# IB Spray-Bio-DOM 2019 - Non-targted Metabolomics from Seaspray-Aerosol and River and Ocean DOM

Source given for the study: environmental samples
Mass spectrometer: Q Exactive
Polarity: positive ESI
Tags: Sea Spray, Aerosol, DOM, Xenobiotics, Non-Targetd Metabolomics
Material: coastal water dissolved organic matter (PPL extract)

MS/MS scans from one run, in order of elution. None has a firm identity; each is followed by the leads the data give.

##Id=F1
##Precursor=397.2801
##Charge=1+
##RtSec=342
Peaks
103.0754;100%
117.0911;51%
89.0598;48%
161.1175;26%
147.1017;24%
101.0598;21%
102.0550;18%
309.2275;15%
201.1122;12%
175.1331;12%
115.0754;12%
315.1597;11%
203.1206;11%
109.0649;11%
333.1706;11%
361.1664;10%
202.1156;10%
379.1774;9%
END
C19H41O8+; most likely C19H40O8 as [M+H]+. No structure assigned.
Peaks:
  309.2275 C15H33O6+ (loss of C4H8O2)
  201.1122 C10H17O4+
  175.1331 C9H19O3+
  161.1175 C8H17O3+
  147.1017 C7H15O3+
  117.0911 C6H13O2+
  115.0754 C6H11O2+
  109.0649 C7H9O+
  103.0754 C5H11O2+
  101.0598 C5H9O2+
  89.0598 C4H9O2+

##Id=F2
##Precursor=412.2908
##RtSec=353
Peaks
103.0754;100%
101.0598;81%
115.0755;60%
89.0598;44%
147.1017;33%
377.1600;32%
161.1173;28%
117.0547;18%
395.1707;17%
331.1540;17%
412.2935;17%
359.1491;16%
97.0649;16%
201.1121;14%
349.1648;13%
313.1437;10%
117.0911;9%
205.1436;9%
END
C19H42NO8+; most likely C19H38O8 as [M+NH4]+. No structure assigned.
Peaks:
  412.2935 C19H42NO8+ precursor
  205.1436 C10H21O4+
  201.1121 C10H17O4+
  161.1173 C8H17O3+
  147.1017 C7H15O3+
  117.0911 C6H13O2+
  117.0547 C5H9O3+
  115.0755 C6H11O2+
  103.0754 C5H11O2+
  101.0598 C5H9O2+
  97.0649 C6H9O+
  89.0598 C4H9O2+

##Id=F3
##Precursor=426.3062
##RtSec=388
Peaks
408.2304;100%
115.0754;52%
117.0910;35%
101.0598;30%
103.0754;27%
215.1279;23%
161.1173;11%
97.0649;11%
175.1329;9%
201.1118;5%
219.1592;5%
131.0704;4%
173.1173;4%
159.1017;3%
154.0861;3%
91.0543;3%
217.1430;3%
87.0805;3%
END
C20H44NO8+; most likely C20H40O8 as [M+NH4]+. No structure assigned. This scan alone may not settle the call.
Peaks:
  219.1592 C11H23O4+
  215.1279 C11H19O4+
  201.1118 C10H17O4+
  175.1329 C9H19O3+
  161.1173 C8H17O3+
  117.0910 C6H13O2+
  115.0754 C6H11O2+
  103.0754 C5H11O2+
  101.0598 C5H9O2+
  97.0649 C6H9O+

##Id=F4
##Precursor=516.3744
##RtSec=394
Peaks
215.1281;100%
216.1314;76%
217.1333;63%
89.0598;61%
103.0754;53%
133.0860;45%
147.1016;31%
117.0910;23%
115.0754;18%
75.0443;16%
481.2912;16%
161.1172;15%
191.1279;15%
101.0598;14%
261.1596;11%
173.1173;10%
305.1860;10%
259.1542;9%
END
C24H54NO10+; most likely C24H50O10 as [M+NH4]+. No structure assigned. This scan alone may not settle the call.
Peaks:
  259.1542 C13H23O5+
  215.1281 C11H19O4+
  191.1279 C9H19O4+
  173.1173 C9H17O3+
  161.1172 C8H17O3+
  147.1016 C7H15O3+
  133.0860 C6H13O3+
  117.0910 C6H13O2+
  115.0754 C6H11O2+
  103.0754 C5H11O2+
  101.0598 C5H9O2+
  89.0598 C4H9O2+
  75.0443 C3H7O2+

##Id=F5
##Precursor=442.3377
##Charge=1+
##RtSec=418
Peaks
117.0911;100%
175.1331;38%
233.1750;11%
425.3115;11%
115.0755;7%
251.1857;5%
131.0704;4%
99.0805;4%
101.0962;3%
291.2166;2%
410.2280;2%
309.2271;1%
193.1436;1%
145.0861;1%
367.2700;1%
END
Tentatively PPG (7), CC(O)COC(C)COC(C)COC(C)COC(C)COC(C)COC(C)CO (C21H44O8, [M+NH4]+). Class: Organooxygen compounds.
Possible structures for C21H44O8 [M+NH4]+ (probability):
  PPG (7), CC(O)COC(C)COC(C)COC(C)COC(C)COC(C)COC(C)CO (0.67)
  CC(O)COCC(C)OCC(C)OCC(C)OCC(C)OCC(C)OCC(C)O (0.04)
  not listed (0.29)
Peaks:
  425.3115 C21H45O8+ (loss of NH3)
  251.1857 C12H27O5+
  233.1750 C12H25O4+
  175.1331 C9H19O3+
  117.0911 C6H13O2+
  115.0755 C6H11O2+

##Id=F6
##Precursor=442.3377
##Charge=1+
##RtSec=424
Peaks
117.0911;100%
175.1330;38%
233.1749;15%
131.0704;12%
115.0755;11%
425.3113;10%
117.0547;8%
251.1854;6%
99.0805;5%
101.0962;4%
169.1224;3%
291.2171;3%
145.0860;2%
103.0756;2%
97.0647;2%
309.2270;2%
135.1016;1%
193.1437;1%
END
Tentatively PPG (7), CC(O)COC(C)COC(C)COC(C)COC(C)COC(C)COC(C)CO (C21H44O8, [M+NH4]+). Class: Organooxygen compounds.
Possible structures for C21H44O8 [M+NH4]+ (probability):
  PPG (7), CC(O)COC(C)COC(C)COC(C)COC(C)COC(C)COC(C)CO (0.67)
  CC(O)COCC(C)OCC(C)OCC(C)OCC(C)OCC(C)OCC(C)O (0.04)
  not listed (0.29)
Peaks:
  425.3113 C21H45O8+ (loss of NH3)
  251.1854 C12H27O5+
  233.1749 C12H25O4+
  175.1330 C9H19O3+
  131.0704 C6H11O3+
  117.0911 C6H13O2+
  117.0547 C5H9O3+
  115.0755 C6H11O2+
  99.0805 C6H11O+

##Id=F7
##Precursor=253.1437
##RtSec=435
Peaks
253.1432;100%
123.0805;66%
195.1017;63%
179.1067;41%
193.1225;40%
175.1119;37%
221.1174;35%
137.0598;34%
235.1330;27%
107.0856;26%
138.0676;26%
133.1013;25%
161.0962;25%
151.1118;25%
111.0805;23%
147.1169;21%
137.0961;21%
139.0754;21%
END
C14H21O4+; most likely C14H20O4 as [M+H]+. No structure assigned. This scan alone may not settle the call.
Peaks:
  253.1432 C14H21O4+ precursor
  235.1330 C14H19O3+ (loss of H2O)
  221.1174 C13H17O3+ (loss of CH4O)
  195.1017 C11H15O3+ (loss of C3H6O)
  193.1225 C12H17O2+ (loss of C2H4O2)
  179.1067 C11H15O2+ (loss of C3H6O2)
  175.1119 C12H15O+ (loss of C2H6O3)
  161.0962 C11H13O+ (loss of C3H8O3)
  151.1118 C10H15O+
  147.1169 C11H15+
  139.0754 C8H11O2+
  138.0676 C8H10O2+•
  137.0961 C9H13O+
  137.0598 C8H9O2+
  133.1013 C10H13+
  123.0805 C8H11O+
  111.0805 C7H11O+
  107.0856 C8H11+

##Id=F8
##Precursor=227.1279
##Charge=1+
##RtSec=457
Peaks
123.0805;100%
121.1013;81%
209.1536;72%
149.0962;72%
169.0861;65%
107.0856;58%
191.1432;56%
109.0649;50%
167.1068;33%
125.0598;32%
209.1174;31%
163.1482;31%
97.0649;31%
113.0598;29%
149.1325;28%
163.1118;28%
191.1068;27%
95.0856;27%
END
C12H19O4+; most likely C12H18O4 as [M+H]+. No structure assigned.
Peaks:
  209.1174 C12H17O3+ (loss of H2O)
  191.1068 C12H15O2+ (loss of 2 H2O)
  169.0861 C9H13O3+ (loss of C3H6O)
  167.1068 C10H15O2+ (loss of C2H4O2)
  163.1118 C11H15O+ (loss of CH2O2 + H2O)
  149.1325 C11H17+ (loss of CH2O4)
  149.0962 C10H13O+ (loss of C2H6O3)
  125.0598 C7H9O2+
  123.0805 C8H11O+
  121.1013 C9H13+
  113.0598 C6H9O2+
  109.0649 C7H9O+
  107.0856 C8H11+
  97.0649 C6H9O+
  95.0856 C7H11+

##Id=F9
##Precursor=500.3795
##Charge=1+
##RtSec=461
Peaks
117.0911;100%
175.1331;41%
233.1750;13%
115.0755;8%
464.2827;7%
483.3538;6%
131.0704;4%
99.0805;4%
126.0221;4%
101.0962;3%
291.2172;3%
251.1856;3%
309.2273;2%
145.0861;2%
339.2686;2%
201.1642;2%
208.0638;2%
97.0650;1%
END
Likely PPG (8), CC(O)COC(C)COC(C)COC(C)COC(C)COC(C)COC(C)COC(C)CO (C24H50O9, [M+NH4]+). Class: Organooxygen compounds.
Possible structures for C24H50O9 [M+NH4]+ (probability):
  PPG (8), CC(O)COC(C)COC(C)COC(C)COC(C)COC(C)COC(C)COC(C)CO (0.77)
  OCCCOCCCOCCCOCCCOCCCOCCCOCCCOCCCO (0.05)
  CC(O)COC(C)COC(C)COC(C)COCC(C)OCC(C)OCC(C)OCC(C)O (0.04)
  not listed (0.14)
Peaks:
  483.3538 C24H51O9+ (loss of NH3)
  233.1750 C12H25O4+
  175.1331 C9H19O3+
  131.0704 C6H11O3+
  117.0911 C6H13O2+
  115.0755 C6H11O2+

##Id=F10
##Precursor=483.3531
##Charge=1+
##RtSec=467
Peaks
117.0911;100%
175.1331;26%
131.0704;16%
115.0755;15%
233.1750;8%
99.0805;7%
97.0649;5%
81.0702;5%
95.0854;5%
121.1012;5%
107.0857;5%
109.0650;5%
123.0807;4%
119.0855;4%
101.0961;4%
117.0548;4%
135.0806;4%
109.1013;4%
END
[M+H]+ of C24H50O9; probably PPG (8), CC(O)COC(C)COC(C)COC(C)COC(C)COC(C)COC(C)COC(C)CO or a near isomer. Class: Organooxygen compounds.
Possible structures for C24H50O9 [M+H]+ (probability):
  PPG (8), CC(O)COC(C)COC(C)COC(C)COC(C)COC(C)COC(C)COC(C)CO (0.32)
  CC(O)COC(C)COC(C)COC(C)COCC(C)OCC(C)OCC(C)OCC(C)O (0.06)
  not listed (0.62)
Peaks:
  233.1750 C12H25O4+
  175.1331 C9H19O3+
  131.0704 C6H11O3+
  123.0807 C8H11O+
  121.1012 C9H13+
  119.0855 C9H11+
  117.0911 C6H13O2+
  117.0548 C5H9O3+
  115.0755 C6H11O2+
  109.0650 C7H9O+
  107.0857 C8H11+
  101.0961 C6H13O+
  99.0805 C6H11O+
  97.0649 C6H9O+
  95.0854 C7H11+
  81.0702 C6H9+

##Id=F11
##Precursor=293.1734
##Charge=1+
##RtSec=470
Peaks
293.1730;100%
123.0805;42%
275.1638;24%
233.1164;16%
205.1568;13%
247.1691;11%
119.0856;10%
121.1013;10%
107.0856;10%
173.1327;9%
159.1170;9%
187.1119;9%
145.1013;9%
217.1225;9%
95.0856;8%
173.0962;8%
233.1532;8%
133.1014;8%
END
Best ion formula, uncertain: C15H26NaO4+. This scan alone may not settle the call.
Peaks:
  293.1730 C15H26NaO4+ precursor
  233.1532 C15H21O2+ (loss of H5NaO2)
  205.1568 C12H22NaO+ (loss of C3H4O3)
  187.1119 C13H15O+
  173.1327 C13H17+
  173.0962 C12H13O+
  159.1170 C12H15+
  145.1013 C11H13+
  133.1014 C10H13+
  123.0805 C8H11O+
  121.1013 C9H13+
  119.0856 C9H11+
  107.0856 C8H11+
  95.0856 C7H11+

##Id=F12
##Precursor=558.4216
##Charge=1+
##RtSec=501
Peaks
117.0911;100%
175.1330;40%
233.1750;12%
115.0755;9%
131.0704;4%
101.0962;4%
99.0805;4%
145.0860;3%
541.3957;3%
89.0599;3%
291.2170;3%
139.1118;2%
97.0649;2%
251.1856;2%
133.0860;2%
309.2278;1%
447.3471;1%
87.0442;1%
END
Tentatively PPG (9), CC(O)COC(C)COC(C)COC(C)COC(C)COC(C)COC(C)COC(C)COC(C)CO (C27H56O10, [M+NH4]+). Class: Organooxygen compounds.
Possible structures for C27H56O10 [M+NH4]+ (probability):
  PPG (9), CC(O)COC(C)COC(C)COC(C)COC(C)COC(C)COC(C)COC(C)COC(C)CO (0.67)
  not listed (0.33)
Peaks:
  233.1750 C12H25O4+
  175.1330 C9H19O3+
  131.0704 C6H11O3+
  117.0911 C6H13O2+
  115.0755 C6H11O2+

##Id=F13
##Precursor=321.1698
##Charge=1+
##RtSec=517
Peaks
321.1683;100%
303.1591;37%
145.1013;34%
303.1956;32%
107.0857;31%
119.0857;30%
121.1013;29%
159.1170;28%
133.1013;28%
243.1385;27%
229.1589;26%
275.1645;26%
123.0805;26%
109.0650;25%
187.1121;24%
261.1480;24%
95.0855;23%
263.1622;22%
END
C18H25O5+; most likely C18H24O5 as [M+H]+. No structure assigned.
Peaks:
  321.1683 C18H25O5+ precursor
  303.1591 C18H23O4+ (loss of H2O)
  275.1645 C17H23O3+ (loss of CH2O2)
  261.1480 C16H21O3+ (loss of C2H4O2)
  243.1385 C16H19O2+ (loss of C2H6O3)
  229.1589 C16H21O+ (loss of C2H4O4)
  187.1121 C13H15O+
  159.1170 C12H15+
  145.1013 C11H13+
  133.1013 C10H13+
  123.0805 C8H11O+
  121.1013 C9H13+
  119.0857 C9H11+
  109.0650 C7H9O+
  107.0857 C8H11+
  95.0855 C7H11+

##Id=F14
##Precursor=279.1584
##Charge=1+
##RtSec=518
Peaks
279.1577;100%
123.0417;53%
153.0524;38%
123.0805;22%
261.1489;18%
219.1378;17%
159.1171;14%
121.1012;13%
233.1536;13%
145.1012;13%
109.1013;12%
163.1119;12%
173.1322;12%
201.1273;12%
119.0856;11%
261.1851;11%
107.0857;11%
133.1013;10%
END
C16H23O4+; most likely C16H22O4 as [M+H]+. No structure assigned. This scan alone may not settle the call.
Possible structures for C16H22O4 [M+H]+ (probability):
  Dibutyl phthalate, CCCCOC(=O)c1ccccc1C(=O)OCCCC (0.10)
  not listed (0.90)
Peaks:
  279.1577 C16H23O4+ precursor
  261.1489 C16H21O3+ (loss of H2O)
  233.1536 C15H21O2+ (loss of CH2O2)
  219.1378 C14H19O2+ (loss of C2H4O2)
  201.1273 C14H17O+ (loss of C2H6O3)
  173.1322 C13H17+
  163.1119 C11H15O+
  159.1171 C12H15+
  145.1012 C11H13+
  133.1013 C10H13+
  123.0805 C8H11O+
  121.1012 C9H13+
  119.0856 C9H11+
  109.1013 C8H13+
  107.0857 C8H11+

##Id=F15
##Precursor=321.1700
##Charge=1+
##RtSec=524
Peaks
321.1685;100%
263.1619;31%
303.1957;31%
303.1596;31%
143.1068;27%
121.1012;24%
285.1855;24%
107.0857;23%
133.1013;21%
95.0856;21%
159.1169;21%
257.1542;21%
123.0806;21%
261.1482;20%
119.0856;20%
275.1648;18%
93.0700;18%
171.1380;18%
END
Best ion formula, uncertain: C18H25O5+.
Peaks:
  321.1685 C18H25O5+ precursor
  303.1596 C18H23O4+ (loss of H2O)
  275.1648 C17H23O3+ (loss of CH2O2)
  261.1482 C16H21O3+ (loss of C2H4O2)
  257.1542 C17H21O2+ (loss of CH2O2 + H2O)
  171.1380 C10H19O2+
  159.1169 C12H15+
  143.1068 C8H15O2+
  133.1013 C10H13+
  123.0806 C8H11O+
  121.1012 C9H13+
  119.0856 C9H11+
  107.0857 C8H11+
  95.0856 C7H11+
  93.0700 C7H9+

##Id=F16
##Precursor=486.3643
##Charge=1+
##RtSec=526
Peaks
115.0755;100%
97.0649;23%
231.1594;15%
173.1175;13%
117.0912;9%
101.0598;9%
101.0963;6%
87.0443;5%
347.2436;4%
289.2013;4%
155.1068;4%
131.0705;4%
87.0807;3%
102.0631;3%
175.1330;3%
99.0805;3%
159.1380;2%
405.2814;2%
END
C23H52NO9+; most likely C23H48O9 as [M+NH4]+. No structure assigned.
Peaks:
  231.1594 C12H23O4+
  173.1175 C9H17O3+
  117.0912 C6H13O2+
  115.0755 C6H11O2+
  101.0963 C6H13O+
  101.0598 C5H9O2+
  97.0649 C6H9O+
  87.0443 C4H7O2+

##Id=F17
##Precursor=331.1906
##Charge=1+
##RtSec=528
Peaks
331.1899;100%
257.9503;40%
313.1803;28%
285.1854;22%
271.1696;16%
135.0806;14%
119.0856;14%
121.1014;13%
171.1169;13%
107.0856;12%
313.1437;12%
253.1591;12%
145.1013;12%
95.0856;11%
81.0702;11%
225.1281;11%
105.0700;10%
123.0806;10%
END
Composition C20H27O4+; not identified further.
Peaks:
  331.1899 C20H27O4+ precursor
  313.1803 C20H25O3+ (loss of H2O)
  285.1854 C19H25O2+ (loss of CH2O2)
  271.1696 C18H23O2+ (loss of C2H4O2)
  253.1591 C18H21O+ (loss of C2H6O3)
  225.1281 C16H17O+
  171.1169 C13H15+
  145.1013 C11H13+
  135.0806 C9H11O+
  123.0806 C8H11O+
  121.1014 C9H13+
  119.0856 C9H11+
  107.0856 C8H11+
  105.0700 C8H9+
  95.0856 C7H11+
  81.0702 C6H9+

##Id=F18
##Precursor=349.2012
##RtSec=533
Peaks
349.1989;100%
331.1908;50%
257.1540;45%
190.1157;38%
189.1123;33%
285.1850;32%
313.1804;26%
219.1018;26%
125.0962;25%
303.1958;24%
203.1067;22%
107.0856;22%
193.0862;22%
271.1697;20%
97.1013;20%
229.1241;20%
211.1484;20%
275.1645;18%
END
Losses from the precursor: H2O to 331.1908, 2 H2O to 313.1804, CH2O2 to 303.1958, CH2O2 + H2O to 285.1850. By mass alone: 125.0962 C8H13O+, 107.0856 C8H11+, 97.1013 C7H13+.

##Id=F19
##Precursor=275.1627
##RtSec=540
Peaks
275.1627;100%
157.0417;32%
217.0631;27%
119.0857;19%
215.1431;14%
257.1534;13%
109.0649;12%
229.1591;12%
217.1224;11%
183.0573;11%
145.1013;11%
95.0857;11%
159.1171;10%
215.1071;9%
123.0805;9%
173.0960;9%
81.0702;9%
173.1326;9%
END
By mass alone: 173.1326 C13H17+, 159.1171 C12H15+, 145.1013 C11H13+, 123.0805 C8H11O+, 119.0857 C9H11+, 109.0649 C7H9O+, 95.0857 C7H11+, 81.0702 C6H9+.

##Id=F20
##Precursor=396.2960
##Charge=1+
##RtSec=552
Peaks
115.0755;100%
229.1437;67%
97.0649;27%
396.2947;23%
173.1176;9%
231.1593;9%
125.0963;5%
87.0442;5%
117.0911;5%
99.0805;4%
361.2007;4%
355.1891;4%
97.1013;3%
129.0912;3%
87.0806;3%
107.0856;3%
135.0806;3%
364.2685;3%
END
Best ion formula, uncertain: C19H42NO7+. This ion alone may not settle the call.
Peaks:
  396.2947 C19H42NO7+ precursor
  173.1176 C9H17O3+
  125.0963 C8H13O+
  117.0911 C6H13O2+
  115.0755 C6H11O2+
  97.0649 C6H9O+
  87.0442 C4H7O2+

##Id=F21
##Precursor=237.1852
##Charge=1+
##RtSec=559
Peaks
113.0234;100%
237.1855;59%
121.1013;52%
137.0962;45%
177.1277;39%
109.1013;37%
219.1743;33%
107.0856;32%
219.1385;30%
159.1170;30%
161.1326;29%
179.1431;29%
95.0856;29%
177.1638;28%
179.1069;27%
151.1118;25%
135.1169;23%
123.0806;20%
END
Composition C15H25O2+; not identified further.
Peaks:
  237.1855 C15H25O2+ precursor
  219.1743 C15H23O+ (loss of H2O)
  179.1431 C12H19O+ (loss of C3H6O)
  179.1069 C11H15O2+ (loss of C4H10)
  177.1638 C13H21+ (loss of C2H4O2)
  177.1277 C12H17O+ (loss of C3H8O)
  161.1326 C12H17+ (loss of C3H8O2)
  159.1170 C12H15+ (loss of C3H10O2)
  151.1118 C10H15O+ (loss of C5H10O)
  137.0962 C9H13O+
  135.1169 C10H15+
  123.0806 C8H11O+
  121.1013 C9H13+
  109.1013 C8H13+
  107.0856 C8H11+
  95.0856 C7H11+

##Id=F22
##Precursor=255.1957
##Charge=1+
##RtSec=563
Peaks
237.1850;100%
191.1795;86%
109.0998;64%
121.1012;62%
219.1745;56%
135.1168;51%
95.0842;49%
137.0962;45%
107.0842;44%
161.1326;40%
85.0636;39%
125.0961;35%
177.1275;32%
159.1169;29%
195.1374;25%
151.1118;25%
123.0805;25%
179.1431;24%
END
C15H27O3+; most likely C15H26O3 as [M+H]+. No structure assigned.
Peaks:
  237.1850 C15H25O2+ (loss of H2O)
  219.1745 C15H23O+ (loss of 2 H2O)
  195.1374 C12H19O2+ (loss of C3H8O)
  191.1795 C14H23+ (loss of CH2O2 + H2O)
  179.1431 C12H19O+ (loss of C3H8O2)
  177.1275 C12H17O+ (loss of C3H10O2)
  161.1326 C12H17+ (loss of C3H10O3)
  159.1169 C12H15+ (loss of C3H12O3)
  151.1118 C10H15O+
  137.0962 C9H13O+
  135.1168 C10H15+
  125.0961 C8H13O+
  123.0805 C8H11O+
  121.1012 C9H13+

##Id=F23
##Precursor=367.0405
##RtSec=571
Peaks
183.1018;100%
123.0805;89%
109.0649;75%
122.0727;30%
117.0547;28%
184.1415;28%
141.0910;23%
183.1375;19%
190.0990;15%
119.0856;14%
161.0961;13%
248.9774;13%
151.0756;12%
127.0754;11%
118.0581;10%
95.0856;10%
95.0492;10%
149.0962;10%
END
Ranked ion formulas (unconfirmed): C14H16BrN4O3+ (86% of fragment height); C17H16ClO5S+ (86% of fragment height). By mass alone: 151.0756 C9H11O2+, 149.0962 C10H13O+, 141.0910 C8H13O2+, 127.0754 C7H11O2+, 123.0805 C8H11O+, 119.0856 C9H11+, 117.0547 C5H9O3+, 109.0649 C7H9O+, 95.0856 C7H11+, 95.0492 C6H7O+.

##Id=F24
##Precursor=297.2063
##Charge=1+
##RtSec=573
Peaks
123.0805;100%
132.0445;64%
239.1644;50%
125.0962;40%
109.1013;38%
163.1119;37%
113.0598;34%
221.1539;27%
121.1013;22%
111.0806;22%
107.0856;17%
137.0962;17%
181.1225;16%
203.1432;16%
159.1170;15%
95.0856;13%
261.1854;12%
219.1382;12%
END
Best ion formula, uncertain: C17H29O4+.
Peaks:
  261.1854 C17H25O2+ (loss of 2 H2O)
  239.1644 C14H23O3+ (loss of C3H6O)
  221.1539 C14H21O2+ (loss of C3H8O2)
  219.1382 C14H19O2+ (loss of C3H10O2)
  203.1432 C14H19O+ (loss of C3H10O3)
  181.1225 C11H17O2+
  163.1119 C11H15O+
  159.1170 C12H15+
  137.0962 C9H13O+
  125.0962 C8H13O+
  123.0805 C8H11O+
  121.1013 C9H13+
  113.0598 C6H9O2+
  111.0806 C7H11O+
  109.1013 C8H13+
  107.0856 C8H11+
  95.0856 C7H11+

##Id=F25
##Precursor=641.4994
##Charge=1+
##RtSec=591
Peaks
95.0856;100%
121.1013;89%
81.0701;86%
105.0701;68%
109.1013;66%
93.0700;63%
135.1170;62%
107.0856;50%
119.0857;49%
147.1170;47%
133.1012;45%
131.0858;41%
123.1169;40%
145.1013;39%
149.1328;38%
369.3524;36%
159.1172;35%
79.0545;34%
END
C37H69O8+; most likely C37H68O8 as [M+H]+. No structure assigned.
Peaks:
  159.1172 C12H15+
  149.1328 C11H17+
  147.1170 C11H15+
  145.1013 C11H13+
  135.1170 C10H15+
  133.1012 C10H13+
  131.0858 C10H11+
  123.1169 C9H15+
  121.1013 C9H13+
  119.0857 C9H11+
  109.1013 C8H13+
  107.0856 C8H11+
  105.0701 C8H9+
  95.0856 C7H11+
  93.0700 C7H9+
  81.0701 C6H9+
  79.0545 C6H7+
